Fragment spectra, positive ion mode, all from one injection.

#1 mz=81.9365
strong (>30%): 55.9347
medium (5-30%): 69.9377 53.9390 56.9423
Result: Reads as inorganic or metal-containing ion. It comes off at 6 s.

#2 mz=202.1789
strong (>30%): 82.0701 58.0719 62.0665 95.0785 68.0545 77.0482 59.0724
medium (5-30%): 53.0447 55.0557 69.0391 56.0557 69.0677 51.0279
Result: Tentative composition C11H24NO2+. Some main peaks are unassigned, so the spectrum may be mixed. It comes off at 23 s.

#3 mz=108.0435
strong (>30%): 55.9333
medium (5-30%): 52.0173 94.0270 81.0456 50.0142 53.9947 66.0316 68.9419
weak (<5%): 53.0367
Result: Ion formula C6H6NO+; adduct and structure open. A better scan would help confirm this. Some main peaks are unassigned, so the spectrum may be mixed. It comes off at 26 s.

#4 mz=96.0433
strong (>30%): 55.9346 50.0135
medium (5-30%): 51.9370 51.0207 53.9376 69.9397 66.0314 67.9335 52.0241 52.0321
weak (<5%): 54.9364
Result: Tentative composition C5H6NO+. Some main peaks are unassigned, so the spectrum may be mixed. It comes off at 27 s.

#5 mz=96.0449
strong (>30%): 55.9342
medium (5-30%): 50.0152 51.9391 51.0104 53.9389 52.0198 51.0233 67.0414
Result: Tentative composition C5H6NO+. Some main peaks are unassigned, so the spectrum may be mixed. It comes off at 30 s.

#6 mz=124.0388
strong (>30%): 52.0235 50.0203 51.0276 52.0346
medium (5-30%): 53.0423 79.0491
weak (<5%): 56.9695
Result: Ion formula C6H6NO2+; adduct and structure open. Some main peaks are unassigned, so the spectrum may be mixed. It comes off at 31 s.

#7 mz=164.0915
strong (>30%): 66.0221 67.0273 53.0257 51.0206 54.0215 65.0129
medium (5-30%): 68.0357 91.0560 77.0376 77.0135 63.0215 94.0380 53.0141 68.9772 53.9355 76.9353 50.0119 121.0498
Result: [M+H]+ of C7H9N5; best candidate, uncertain: 6-dimethylaminopurine, CN(C)c1ncnc2nc[nH]c12. It comes off at 35 s.
Candidates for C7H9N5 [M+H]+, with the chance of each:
- 0.68 6-dimethylaminopurine, CN(C)c1ncnc2nc[nH]c12
- 0.04 N,N-dimethylpurin-4-amine, CN(C)C12N=CN=CC1=NC=N2
- 0.28 not listed
Peaks:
- m/z 121.0498 C5H5N4+
- m/z 77.0135 C4HN2+
- m/z 67.0273 C3H3N2+
- m/z 65.0129 C3HN2+
- m/z 53.0141 C2HN2+

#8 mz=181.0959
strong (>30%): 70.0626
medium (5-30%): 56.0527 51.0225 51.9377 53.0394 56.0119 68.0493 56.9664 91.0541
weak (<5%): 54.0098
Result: Ion formula C9H13N2O2+; adduct and structure open. A better scan would help confirm this. Some main peaks are unassigned, so the spectrum may be mixed. It comes off at 39 s.

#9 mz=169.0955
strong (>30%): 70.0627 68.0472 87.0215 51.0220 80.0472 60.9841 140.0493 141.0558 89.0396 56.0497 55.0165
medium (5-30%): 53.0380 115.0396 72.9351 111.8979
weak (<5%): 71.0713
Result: Ion formula C8H13N2O2+; adduct and structure open. A better scan would help confirm this. Some main peaks are unassigned, so the spectrum may be mixed. It comes off at 39 s.

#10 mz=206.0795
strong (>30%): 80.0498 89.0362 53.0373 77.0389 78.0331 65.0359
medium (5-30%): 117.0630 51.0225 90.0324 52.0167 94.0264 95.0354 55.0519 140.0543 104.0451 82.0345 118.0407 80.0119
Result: Likely formula C11H11NO3 ([M+H]+, ion C11H12NO3+). A better scan would help confirm this. It comes off at 42 s.
Peaks:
- m/z 90.0324 C6H4N+
- m/z 80.0498 C5H6N+
- m/z 80.0119 C4H2NO+
- m/z 78.0331 C5H4N+
- m/z 77.0389 C6H5+
- m/z 53.0373 C4H5+
- m/z 52.0167 C3H2N+
- m/z 51.0225 C4H3+

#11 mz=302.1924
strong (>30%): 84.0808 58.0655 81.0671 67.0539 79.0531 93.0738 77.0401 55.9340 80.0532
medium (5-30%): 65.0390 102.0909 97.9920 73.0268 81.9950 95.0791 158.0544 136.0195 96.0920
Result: Likely formula C15H27NO5 ([M+H]+, ion C15H28NO5+). A better scan would help confirm this. It comes off at 44 s.
Candidates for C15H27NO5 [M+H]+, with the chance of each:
- 0.08 CC1(C)CC(OC(=O)CCC(=O)O)CC(C)(C)N1CCO
- 0.03 CC1(C)CC(O)CC(C)(C)N1CCOC(=O)CCC(=O)O
- 0.89 not listed
Peaks:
- m/z 102.0909 C5H12NO+
- m/z 84.0808 C5H10N+
- m/z 79.0531 C6H7+
- m/z 73.0268 C3H5O2+
- m/z 67.0539 C5H7+
- m/z 65.0390 C5H5+
- m/z 58.0655 C3H8N+

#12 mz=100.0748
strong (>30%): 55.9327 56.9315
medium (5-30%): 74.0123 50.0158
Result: Tentative composition C5H10NO+. Some main peaks are unassigned, so the spectrum may be mixed. It comes off at 45 s.

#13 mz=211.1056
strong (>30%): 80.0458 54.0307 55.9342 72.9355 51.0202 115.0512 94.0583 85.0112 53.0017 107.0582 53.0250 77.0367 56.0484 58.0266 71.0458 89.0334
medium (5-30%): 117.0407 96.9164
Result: Tentative composition C10H15N2O3+. A better scan would help confirm this. It comes off at 48 s.

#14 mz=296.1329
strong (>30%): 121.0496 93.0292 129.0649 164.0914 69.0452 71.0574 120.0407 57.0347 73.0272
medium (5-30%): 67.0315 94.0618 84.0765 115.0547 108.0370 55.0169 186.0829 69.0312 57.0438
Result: [M+H]+ of C12H17N5O4; best candidate, uncertain: N6,N6-Dimethyladenosine, CN(C)c1ncnc2c1ncn2C1OC(CO)C(O)C1O. A better scan would help confirm this. It comes off at 49 s.
Candidates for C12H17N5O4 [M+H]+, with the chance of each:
- 0.70 N6,N6-Dimethyladenosine, CN(C)c1ncnc2c1ncn2C1OC(CO)C(O)C1O
- 0.30 not listed
Peaks:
- m/z 129.0649 C5H9N2O2+
- m/z 115.0547 C9H7+
- m/z 73.0272 C3H5O2+
- m/z 69.0452 C3H5N2+
- m/z 57.0438 C2H5N2+
- m/z 57.0347 C3H5O+
- m/z 55.0169 C3H3O+

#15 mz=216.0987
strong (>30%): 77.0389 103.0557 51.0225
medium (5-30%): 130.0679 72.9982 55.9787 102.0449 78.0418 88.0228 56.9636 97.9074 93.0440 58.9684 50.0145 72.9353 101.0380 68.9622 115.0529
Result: Tentative composition C13H14NO2+. A better scan would help confirm this. It comes off at 50 s.
Peaks:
- m/z 115.0529 C9H7+
- m/z 101.0380 C8H5+
- m/z 77.0389 C6H5+
- m/z 51.0225 C4H3+

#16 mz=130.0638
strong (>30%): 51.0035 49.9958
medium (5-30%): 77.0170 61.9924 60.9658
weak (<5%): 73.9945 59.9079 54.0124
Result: Ion formula C9H8N+; adduct and structure open. A better scan would help confirm this. Some main peaks are unassigned, so the spectrum may be mixed. It comes off at 51 s.

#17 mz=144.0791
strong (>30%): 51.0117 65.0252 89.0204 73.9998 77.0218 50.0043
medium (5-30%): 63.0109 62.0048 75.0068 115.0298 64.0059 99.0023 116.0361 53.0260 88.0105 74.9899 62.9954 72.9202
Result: Tentative composition C10H10N+. A better scan would help confirm this. Some main peaks are unassigned, so the spectrum may be mixed. It comes off at 53 s.

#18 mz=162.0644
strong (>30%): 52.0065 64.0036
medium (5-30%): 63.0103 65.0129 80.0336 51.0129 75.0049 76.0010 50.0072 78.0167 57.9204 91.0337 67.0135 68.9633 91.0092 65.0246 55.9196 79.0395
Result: Tentative composition C8H8N3O+. A better scan would help confirm this. Some main peaks are unassigned, so the spectrum may be mixed. It comes off at 54 s.

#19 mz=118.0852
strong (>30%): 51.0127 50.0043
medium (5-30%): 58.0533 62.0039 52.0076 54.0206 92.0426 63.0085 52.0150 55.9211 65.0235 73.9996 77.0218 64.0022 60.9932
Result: Ion formula C5H12NO2+; adduct and structure open. A better scan would help confirm this. Some main peaks are unassigned, so the spectrum may be mixed. It comes off at 54 s.

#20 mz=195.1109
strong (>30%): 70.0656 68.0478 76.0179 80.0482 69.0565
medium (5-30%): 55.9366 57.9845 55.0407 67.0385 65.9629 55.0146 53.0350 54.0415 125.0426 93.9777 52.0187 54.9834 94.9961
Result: Ion formula C10H15N2O2+; adduct and structure open. A better scan would help confirm this. It comes off at 55 s.
Peaks:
- m/z 80.0482 C5H6N+
- m/z 70.0656 C4H8N+
- m/z 68.0478 C4H6N+
- m/z 52.0187 C3H2N+

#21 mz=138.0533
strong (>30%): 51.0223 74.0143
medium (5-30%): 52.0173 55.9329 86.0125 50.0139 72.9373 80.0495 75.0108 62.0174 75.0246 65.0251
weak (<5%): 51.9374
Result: Tentative composition C7H8NO2+. A better scan would help confirm this. It comes off at 58 s.
Peaks:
- m/z 80.0495 C5H6N+
- m/z 52.0173 C3H2N+
- m/z 51.0223 C4H3+

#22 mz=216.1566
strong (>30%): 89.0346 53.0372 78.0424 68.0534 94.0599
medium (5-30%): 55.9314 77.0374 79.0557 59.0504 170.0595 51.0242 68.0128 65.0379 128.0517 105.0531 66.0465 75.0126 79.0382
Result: Low-mass fragments fit 105.0531 C4H9O3+, 79.0382 C2H7O3+. It comes off at 59 s.

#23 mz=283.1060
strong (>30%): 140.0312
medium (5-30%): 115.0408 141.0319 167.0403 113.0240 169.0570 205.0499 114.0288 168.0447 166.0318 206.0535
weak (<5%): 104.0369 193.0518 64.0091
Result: Ion formula C16H15N2O3+; adduct and structure open. A better scan would help confirm this. Some main peaks are unassigned, so the spectrum may be mixed. It comes off at 64 s.

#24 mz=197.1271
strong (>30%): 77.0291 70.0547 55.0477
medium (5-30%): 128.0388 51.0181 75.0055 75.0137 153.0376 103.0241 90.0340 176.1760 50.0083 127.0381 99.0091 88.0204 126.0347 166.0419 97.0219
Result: Tentative composition C10H17N2O2+. A better scan would help confirm this. Some main peaks are unassigned, so the spectrum may be mixed. It comes off at 64 s.

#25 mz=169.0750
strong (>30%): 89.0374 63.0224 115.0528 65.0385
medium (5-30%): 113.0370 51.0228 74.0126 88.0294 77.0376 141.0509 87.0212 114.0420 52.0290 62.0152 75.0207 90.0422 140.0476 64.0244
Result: [M+H]+ of C11H8N2; best candidate, uncertain: Norharman, c1ccc2c(c1)[nH]c1cnccc12. It comes off at 65 s.
Candidates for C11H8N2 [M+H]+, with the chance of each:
- 0.53 Norharman, c1ccc2c(c1)[nH]c1cnccc12
- 0.04 C1=Cc2c[nH]c3cccc(c23)C=N1
- 0.43 not listed
Peaks:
- m/z 140.0476 C10H6N+
- m/z 115.0528 C9H7+
- m/z 113.0370 C9H5+
- m/z 89.0374 C7H5+
- m/z 77.0376 C6H5+
- m/z 65.0385 C5H5+
- m/z 63.0224 C5H3+
- m/z 51.0228 C4H3+

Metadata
Species: Antarctic bacteria
Instrument: Agilent QTOF
Preparation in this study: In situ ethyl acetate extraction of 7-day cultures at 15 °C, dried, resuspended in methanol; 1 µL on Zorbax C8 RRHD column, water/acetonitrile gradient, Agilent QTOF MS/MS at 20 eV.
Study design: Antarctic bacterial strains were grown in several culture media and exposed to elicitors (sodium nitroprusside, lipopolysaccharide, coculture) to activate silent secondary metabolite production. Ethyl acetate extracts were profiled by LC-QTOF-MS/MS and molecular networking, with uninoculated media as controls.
This injection: medium: IMA
Project: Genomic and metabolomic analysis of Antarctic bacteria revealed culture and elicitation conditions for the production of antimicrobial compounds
Keywords: Metabolome, Antarctic, Bacteria
